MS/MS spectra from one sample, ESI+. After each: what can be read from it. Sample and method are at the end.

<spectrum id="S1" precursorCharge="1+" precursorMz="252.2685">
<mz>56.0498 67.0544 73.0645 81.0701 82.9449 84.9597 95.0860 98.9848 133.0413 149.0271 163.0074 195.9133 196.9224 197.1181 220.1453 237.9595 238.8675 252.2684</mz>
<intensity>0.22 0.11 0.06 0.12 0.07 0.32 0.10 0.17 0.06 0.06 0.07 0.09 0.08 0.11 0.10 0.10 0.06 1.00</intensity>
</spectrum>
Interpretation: Low-mass fragments fit 95.0860 C7H11+, 81.0701 C6H9+, 67.0544 C5H7+, 56.0498 C3H6N+. The spectrum may be mixed. RT 833 s. CE 32.

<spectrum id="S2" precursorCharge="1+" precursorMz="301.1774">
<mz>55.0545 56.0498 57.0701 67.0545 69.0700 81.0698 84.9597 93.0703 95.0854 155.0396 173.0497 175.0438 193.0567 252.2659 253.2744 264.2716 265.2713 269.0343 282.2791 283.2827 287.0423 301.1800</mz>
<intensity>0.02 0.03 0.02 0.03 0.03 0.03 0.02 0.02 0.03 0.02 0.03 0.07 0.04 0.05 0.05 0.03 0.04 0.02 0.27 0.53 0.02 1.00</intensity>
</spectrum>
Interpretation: Low-mass fragments fit 95.0854 C7H11+, 81.0698 C6H9+, 69.0700 C5H9+, 56.0498 C3H6N+. The spectrum may be mixed. RT 832 s. CE 32.

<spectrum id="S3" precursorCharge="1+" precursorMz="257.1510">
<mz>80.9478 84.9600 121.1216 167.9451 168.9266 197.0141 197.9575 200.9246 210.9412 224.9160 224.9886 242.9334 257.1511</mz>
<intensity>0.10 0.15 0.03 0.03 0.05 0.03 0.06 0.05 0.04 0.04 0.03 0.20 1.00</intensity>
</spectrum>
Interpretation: Ion formula probably C15H22NaO2+. Another ion of the same compound would help confirm this. RT 832 s. CE 32.

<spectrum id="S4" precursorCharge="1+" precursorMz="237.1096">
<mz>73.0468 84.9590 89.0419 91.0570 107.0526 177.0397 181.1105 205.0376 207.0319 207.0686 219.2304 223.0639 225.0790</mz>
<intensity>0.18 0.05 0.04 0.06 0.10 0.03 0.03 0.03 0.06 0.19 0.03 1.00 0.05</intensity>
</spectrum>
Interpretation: Likely siloxane background ion. The spectrum may be mixed. RT 834 s. CE 32.

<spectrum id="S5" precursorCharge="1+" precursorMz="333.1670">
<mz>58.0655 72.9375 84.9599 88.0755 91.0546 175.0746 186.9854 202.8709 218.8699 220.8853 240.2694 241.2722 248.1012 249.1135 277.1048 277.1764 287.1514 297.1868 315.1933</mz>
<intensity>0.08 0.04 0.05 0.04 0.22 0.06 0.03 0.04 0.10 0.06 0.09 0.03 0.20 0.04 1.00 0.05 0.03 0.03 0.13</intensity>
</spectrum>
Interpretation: Mass differences fit C4H8 to 277.1048. Low-mass fragments fit 91.0546 C7H7+, 58.0655 C3H8N+. Commonly read as 91.0546 (benzyl or tropylium), though other structures fit. RT 833 s. CE 32.

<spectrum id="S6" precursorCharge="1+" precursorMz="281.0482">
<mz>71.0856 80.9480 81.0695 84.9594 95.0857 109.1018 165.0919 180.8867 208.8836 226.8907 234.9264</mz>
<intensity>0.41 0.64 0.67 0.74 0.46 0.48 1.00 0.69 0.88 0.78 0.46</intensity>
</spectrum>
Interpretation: Likely inorganic or metal-containing ion. A better scan would help confirm this. The spectrum may be mixed. RT 832 s. CE 32.

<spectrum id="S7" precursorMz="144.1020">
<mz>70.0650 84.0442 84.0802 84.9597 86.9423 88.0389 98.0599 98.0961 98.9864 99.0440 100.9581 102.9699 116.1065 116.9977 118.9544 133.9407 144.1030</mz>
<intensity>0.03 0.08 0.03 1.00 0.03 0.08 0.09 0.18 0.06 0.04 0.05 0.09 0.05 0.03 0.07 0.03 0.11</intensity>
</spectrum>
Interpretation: Ion formula C7H14NO2+; adduct and structure open. Some main peaks are unassigned, so the spectrum may be mixed. RT 833 s. CE 32.

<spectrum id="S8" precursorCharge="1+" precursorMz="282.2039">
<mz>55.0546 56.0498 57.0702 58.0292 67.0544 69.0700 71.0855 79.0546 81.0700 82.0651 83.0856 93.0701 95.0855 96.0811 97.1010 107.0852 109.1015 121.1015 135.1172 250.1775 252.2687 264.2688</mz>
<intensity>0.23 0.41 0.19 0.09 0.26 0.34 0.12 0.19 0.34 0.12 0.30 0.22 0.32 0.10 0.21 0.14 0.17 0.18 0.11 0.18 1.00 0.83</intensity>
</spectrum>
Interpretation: Low-mass fragments fit 83.0856 C6H11+, 81.0700 C6H9+, 69.0700 C5H9+, 67.0544 C5H7+, 56.0498 C3H6N+. The spectrum may be mixed. RT 832 s. CE 32.

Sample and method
Organism or sample type: Homo sapiens
Mass spectrometer: Thermo Q Exactive HF-X Orbitrap
Sample metadata: birth outcome: Not-live birth; clinical group: low semen quality; material: seminal plasma; chromatography: Reversed phase; Acquity UPLC HSS T3 C18 (100 x 2.1mm, 1.8um); seminal quality: LSQ
Title: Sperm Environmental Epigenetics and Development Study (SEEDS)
